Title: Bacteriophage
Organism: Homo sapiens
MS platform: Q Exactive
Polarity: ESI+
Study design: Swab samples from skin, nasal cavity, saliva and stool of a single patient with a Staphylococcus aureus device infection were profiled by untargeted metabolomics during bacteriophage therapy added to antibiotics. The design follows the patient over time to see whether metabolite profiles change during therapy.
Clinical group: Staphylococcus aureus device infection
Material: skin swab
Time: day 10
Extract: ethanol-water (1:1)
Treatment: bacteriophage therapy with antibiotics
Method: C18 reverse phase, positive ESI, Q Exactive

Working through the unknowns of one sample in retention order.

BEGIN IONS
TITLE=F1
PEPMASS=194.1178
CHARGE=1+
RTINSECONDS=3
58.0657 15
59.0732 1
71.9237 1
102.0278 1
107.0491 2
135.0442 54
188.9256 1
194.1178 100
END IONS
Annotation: C11H16NO2+; most likely C11H16NO2 as [M]+. No structure assigned.
Chance of each structure for C11H16NO2 [M]+: (4-carboxyphenyl)methyl-trimethylazanium, C[N+](C)(C)Cc1ccc(C(=O)O)cc1 (52%) | (3-carboxyphenyl)methyl-trimethylazanium, C[N+](C)(C)Cc1cccc(C(=O)O)c1 (6%) | none of these (42%)
Fragment ions: 194.1178 C11H16NO2+ precursor | 135.0442 C8H7O2+ (C3H9N lost) | 107.0491 C7H7O+ (C4H9NO lost) | 58.0657 C3H8N+

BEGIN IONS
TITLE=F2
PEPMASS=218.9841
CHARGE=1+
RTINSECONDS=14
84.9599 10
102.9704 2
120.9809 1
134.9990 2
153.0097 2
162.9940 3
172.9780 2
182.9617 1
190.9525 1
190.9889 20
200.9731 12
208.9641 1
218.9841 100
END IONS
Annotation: Probably not a sample metabolite as such: calcium adduct ion, CaC8H5NO4+.

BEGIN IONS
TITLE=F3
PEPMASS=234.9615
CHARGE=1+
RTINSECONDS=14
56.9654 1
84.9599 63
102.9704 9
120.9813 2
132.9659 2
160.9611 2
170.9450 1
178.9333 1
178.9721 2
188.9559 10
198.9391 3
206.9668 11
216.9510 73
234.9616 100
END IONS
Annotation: Likely inorganic or metal-containing ion.

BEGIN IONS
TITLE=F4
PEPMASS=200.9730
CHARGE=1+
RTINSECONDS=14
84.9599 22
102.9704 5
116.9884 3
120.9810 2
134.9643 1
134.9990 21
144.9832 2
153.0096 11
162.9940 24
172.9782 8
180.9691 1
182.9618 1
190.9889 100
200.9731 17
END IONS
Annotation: Probably not a sample metabolite as such: calcium adduct ion, CaC8H3NO3+.

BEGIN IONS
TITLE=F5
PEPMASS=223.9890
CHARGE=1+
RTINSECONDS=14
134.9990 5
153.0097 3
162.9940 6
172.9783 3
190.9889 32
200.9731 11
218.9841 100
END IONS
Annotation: Likely metal adduct ion.

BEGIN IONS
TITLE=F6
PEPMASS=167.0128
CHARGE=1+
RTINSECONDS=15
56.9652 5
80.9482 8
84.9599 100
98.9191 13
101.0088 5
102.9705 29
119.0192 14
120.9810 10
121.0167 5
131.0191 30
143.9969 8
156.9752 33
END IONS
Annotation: Likely inorganic or metal-containing ion.

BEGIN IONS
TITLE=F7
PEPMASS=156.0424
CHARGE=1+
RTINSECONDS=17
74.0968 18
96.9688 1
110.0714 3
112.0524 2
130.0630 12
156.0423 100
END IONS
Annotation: Formula: undetermined. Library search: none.

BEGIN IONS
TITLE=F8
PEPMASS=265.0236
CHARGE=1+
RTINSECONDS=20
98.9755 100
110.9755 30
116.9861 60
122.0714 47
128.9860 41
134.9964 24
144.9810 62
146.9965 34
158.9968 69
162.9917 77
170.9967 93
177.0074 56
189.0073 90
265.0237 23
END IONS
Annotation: Probably not a sample metabolite as such: calcium adduct ion, CaC7H13O8+.

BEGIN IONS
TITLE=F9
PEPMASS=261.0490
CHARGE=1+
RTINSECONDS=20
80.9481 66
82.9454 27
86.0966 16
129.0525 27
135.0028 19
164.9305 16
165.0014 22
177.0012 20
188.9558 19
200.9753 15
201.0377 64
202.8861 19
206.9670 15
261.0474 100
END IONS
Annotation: Formula: undetermined. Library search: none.

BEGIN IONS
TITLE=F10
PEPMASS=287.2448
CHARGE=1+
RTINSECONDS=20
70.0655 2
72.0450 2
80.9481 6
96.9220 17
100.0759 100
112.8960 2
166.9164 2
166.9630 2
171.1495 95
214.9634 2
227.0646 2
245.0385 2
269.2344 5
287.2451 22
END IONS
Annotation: [M+H]+ of C14H30N4O2, probably N1,N12-Diacetylspermine, CC(=O)NCCCNCCCCNCCCNC(C)=O.
Chance of each structure for C14H30N4O2 [M+H]+: N1,N12-Diacetylspermine, CC(=O)NCCCNCCCCNCCCNC(C)=O (72%) | none of these (28%)
Fragment ions: 287.2451 C14H31N4O2+ precursor | 269.2344 C14H29N4O+ (H2O lost) | 171.1495 C9H19N2O+ from *CCCCNCCCNC(C)=O | 100.0759 C5H10NO+ from *CCCNC(C)=O

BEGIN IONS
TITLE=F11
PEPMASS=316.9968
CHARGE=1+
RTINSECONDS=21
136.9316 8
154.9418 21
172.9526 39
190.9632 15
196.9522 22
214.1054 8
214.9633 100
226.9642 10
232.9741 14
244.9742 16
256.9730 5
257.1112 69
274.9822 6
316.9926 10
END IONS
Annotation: Likely inorganic or metal-containing ion.

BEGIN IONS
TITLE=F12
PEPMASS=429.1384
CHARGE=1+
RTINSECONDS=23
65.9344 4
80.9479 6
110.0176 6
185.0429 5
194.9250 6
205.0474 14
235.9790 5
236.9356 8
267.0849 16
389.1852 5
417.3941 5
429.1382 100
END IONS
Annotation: Best ion formula, uncertain: C17H26NaO11+. A better scan would help confirm this.

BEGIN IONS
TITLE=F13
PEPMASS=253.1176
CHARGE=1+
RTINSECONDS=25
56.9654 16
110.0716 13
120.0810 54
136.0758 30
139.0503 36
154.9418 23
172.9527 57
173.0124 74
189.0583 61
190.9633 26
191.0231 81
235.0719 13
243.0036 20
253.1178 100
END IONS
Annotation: Best ion formula, uncertain: C12H17N2O4+. A better scan would help confirm this. Much of the strong signal is not assigned to this ion.

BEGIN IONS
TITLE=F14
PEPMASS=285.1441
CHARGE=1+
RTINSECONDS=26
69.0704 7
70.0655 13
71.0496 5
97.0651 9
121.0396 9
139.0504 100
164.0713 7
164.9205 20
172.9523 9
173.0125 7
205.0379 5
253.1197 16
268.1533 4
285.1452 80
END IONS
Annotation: [M+H]+ of C13H20N2O5, probably Palythene, CC=CNC1=C(OC)C(=NCC(=O)O)CC(O)(CO)C1. A better scan would help confirm this.
Chance of each structure for C13H20N2O5 [M+H]+: Palythene, CC=CNC1=C(OC)C(=NCC(=O)O)CC(O)(CO)C1 (74%) | none of these (26%)
Fragment ions: 285.1452 C13H21N2O5+ precursor | 253.1197 C12H17N2O4+ (CH4O lost) | 164.0713 C9H10NO2+ | 139.0504 C6H7N2O2+ | 121.0396 C6H5N2O+ | 97.0651 C6H9O+ | 71.0496 C4H7O+ | 70.0655 C4H8N+ | 69.0704 C5H9+

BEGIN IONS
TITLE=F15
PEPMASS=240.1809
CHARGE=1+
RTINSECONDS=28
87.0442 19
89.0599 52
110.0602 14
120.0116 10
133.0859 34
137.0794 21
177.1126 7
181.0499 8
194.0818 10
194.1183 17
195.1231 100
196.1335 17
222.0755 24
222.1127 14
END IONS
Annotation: C10H26NO5+; most likely C10H22O5 as [M+NH4]+. No structure assigned. A better scan would help confirm this.
Chance of each structure for C10H22O5 [M+NH4]+: 3,6,9,12-Tetraoxatetradecan-1-ol, CCOCCOCCOCCOCCO (39%) | none of these (61%)
Fragment ions: 195.1231 C8H19O5+ (C2H7N lost) | 177.1126 C8H17O4+ (C2H9NO lost) | 89.0599 C4H9O2+ | 87.0442 C4H7O2+

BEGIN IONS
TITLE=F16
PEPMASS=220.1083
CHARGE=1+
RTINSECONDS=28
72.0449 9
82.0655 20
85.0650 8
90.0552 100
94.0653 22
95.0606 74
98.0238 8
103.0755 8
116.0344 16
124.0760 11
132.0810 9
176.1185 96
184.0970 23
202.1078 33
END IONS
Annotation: C11H14N3O2+; most likely C11H13N3O2 as [M+H]+. No structure assigned.
Fragment ions: 176.1185 C10H14N3+ (CO2 lost) | 132.0810 C9H10N+ (C2H4N2O2 lost) | 124.0760 C7H10NO+ (C4H4N2O lost) | 103.0755 C5H11O2+ | 98.0238 C4H4NO2+ | 95.0606 C5H7N2+ | 94.0653 C6H8N+ | 90.0552 C3H8NO2+ | 85.0650 C5H9O+ | 82.0655 C5H8N+ | 72.0449 C3H6NO+

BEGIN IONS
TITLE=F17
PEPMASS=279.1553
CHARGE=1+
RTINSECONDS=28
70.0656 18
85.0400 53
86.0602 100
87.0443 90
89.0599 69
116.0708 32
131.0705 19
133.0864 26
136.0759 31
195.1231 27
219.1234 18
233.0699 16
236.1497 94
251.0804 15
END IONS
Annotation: Best ion formula, uncertain: C11H23N2O6+. Likely class: Carboxylic acids and derivatives. A better scan would help confirm this.
Fragment ions: 236.1497 C10H22NO5+ (HNCO lost) | 219.1234 C10H19O5+ (CH4N2O lost) | 195.1231 C8H19O5+ (C3H4N2O lost) | 136.0759 C8H10NO+ | 133.0864 C6H13O3+ | 131.0705 C6H11O3+ | 116.0708 C5H10NO2+ | 89.0599 C4H9O2+ | 87.0443 C4H7O2+ | 86.0602 C4H8NO+ | 85.0400 C3H5N2O+ | 70.0656 C4H8N+

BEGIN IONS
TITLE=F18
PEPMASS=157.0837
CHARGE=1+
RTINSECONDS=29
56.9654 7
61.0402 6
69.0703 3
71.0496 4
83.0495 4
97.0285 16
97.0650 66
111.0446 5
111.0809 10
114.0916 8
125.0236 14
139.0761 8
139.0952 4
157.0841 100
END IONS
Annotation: Small ions: 111.0446 C6H7O2+, 97.0285 C5H5O2+, 83.0495 C5H7O+. Formula: undetermined. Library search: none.

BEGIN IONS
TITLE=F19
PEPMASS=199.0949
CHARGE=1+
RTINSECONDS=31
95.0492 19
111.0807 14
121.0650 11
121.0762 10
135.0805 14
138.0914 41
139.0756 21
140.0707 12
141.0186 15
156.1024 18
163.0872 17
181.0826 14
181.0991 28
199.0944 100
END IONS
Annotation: Small ions: 141.0186 C6H5O4+, 140.0707 C7H10NO2+, 138.0914 C8H12NO+, 135.0805 C9H11O+, 121.0762 C7H9N2+, 121.0650 C8H9O+, 111.0807 C7H11O+, 95.0492 C6H7O+. Formula: undetermined. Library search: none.

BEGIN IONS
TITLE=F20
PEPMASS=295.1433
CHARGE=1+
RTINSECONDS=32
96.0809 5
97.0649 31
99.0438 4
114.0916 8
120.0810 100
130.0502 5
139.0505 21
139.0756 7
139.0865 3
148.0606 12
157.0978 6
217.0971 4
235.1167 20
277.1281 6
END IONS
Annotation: Small ions: 157.0978 C7H13N2O2+, 148.0606 C5H10NO4+, 139.0505 C6H7N2O2+, 120.0810 C8H10N+, 114.0916 C6H12NO+, 97.0649 C6H9O+. Commonly read as 120.0810 (phenylalanine immonium), though other structures fit. Candidate ion formulas, none certain: C10H23N4O4S+, score 0.11. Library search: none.

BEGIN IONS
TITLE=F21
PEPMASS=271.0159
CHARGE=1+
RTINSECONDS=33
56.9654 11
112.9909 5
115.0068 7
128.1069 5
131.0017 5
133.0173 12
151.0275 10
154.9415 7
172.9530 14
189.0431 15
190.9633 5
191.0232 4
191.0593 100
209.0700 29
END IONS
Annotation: Losses from the precursor: SO3 to 191.0593. Formula: undetermined. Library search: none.

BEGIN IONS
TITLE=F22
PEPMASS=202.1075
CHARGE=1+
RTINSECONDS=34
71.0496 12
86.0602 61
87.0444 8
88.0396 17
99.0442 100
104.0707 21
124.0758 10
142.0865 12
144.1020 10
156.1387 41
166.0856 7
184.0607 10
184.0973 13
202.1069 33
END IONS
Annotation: [M+H]+ of C9H15NO4, probably 4-(4-oxopentanoylamino)butanoic acid, CC(=O)CCC(=O)NCCCC(=O)O.
Chance of each structure for C9H15NO4 [M+H]+: 4-(4-oxopentanoylamino)butanoic acid, CC(=O)CCC(=O)NCCCC(=O)O (76%) | none of these (24%)
Fragment ions: 202.1069 C9H16NO4+ precursor | 184.0973 C9H14NO3+ (H2O lost) | 166.0856 C9H12NO2+ (2 H2O lost) | 144.1020 C7H14NO2+ from *CCNC(=O)CCC(C)=O | 142.0865 C7H12NO2+ from *CCNC(=O)CCC(C)=O | 124.0758 C7H10NO+ (C2H6O3 lost) | 104.0707 C4H10NO2+ from *NCCCC(=O)O | 99.0442 C5H7O2+ from *C(=O)CCC(C)=O | 88.0396 C3H6NO2+ | 87.0444 C4H7O2+ from *CCCC(=O)O | 86.0602 C4H8NO+ | 71.0496 C4H7O+ from *CCC(C)=O

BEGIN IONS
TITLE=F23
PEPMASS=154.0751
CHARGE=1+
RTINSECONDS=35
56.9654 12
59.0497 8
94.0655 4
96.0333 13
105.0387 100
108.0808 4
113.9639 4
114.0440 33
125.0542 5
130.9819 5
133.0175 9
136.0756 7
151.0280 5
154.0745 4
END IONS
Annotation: Small ions: 59.0497 C3H7O+. Formula: undetermined. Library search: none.

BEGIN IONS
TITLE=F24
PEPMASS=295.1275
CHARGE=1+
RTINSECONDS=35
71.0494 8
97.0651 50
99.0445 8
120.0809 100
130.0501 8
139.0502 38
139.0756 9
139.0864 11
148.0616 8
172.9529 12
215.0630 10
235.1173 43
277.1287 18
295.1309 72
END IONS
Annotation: Small ions: 139.0756 C8H11O2+, 139.0502 C6H7N2O2+, 130.0501 C5H8NO3+, 120.0809 C8H10N+, 99.0445 C5H7O2+, 97.0651 C6H9O+, 71.0494 C4H7O+. Commonly read as 120.0809 (phenylalanine immonium), though other structures fit. Formula: undetermined. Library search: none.

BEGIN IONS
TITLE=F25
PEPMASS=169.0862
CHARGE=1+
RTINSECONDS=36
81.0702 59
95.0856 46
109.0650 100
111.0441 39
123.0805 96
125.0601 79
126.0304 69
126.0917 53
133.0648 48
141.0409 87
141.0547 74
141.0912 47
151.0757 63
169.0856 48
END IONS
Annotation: Losses from the precursor: H2O to 151.0757, C2H4 to 141.0547, CH2O2 to 123.0805, C2H4O2 to 109.0650. Small ions: 151.0757 C9H11O2+, 141.0912 C8H13O2+, 141.0547 C7H9O3+, 125.0601 C7H9O2+, 123.0805 C8H11O+, 111.0441 C6H7O2+, 109.0650 C7H9O+, 95.0856 C7H11+, 81.0702 C6H9+. Formula: undetermined. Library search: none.

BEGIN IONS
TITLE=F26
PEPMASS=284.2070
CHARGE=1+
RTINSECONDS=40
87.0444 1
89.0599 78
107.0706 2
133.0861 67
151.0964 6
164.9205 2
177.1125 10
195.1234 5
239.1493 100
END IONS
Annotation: [M+NH4]+ of C12H26O6; best candidate, uncertain: 3,6,9,12,15-Pentaoxaheptadecan-1-ol, CCOCCOCCOCCOCCOCCO.
Chance of each structure for C12H26O6 [M+NH4]+: 3,6,9,12,15-Pentaoxaheptadecan-1-ol, CCOCCOCCOCCOCCOCCO (55%) | none of these (45%)
Fragment ions: 239.1493 C10H23O6+ (C2H7N lost) | 195.1234 C8H19O5+ (C4H11NO lost) | 151.0964 C6H15O4+ | 133.0861 C6H13O3+ | 89.0599 C4H9O2+

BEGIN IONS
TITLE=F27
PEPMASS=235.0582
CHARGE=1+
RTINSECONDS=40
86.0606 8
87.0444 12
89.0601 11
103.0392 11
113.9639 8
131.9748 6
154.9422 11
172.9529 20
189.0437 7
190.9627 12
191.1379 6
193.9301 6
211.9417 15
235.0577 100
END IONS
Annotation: Best ion formula, uncertain: C10H12NaO5+. This ion alone may not settle the call.

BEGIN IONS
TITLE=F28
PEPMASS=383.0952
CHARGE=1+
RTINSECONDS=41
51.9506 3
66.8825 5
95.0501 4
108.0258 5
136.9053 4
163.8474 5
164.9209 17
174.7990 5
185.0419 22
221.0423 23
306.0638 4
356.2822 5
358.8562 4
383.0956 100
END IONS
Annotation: Best ion formula, uncertain: C15H20NaO10+.

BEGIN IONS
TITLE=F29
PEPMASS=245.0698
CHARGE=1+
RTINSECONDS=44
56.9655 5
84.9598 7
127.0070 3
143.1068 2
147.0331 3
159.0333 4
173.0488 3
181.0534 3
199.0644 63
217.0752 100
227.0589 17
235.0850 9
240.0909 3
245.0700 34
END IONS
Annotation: Likely metal adduct ion.
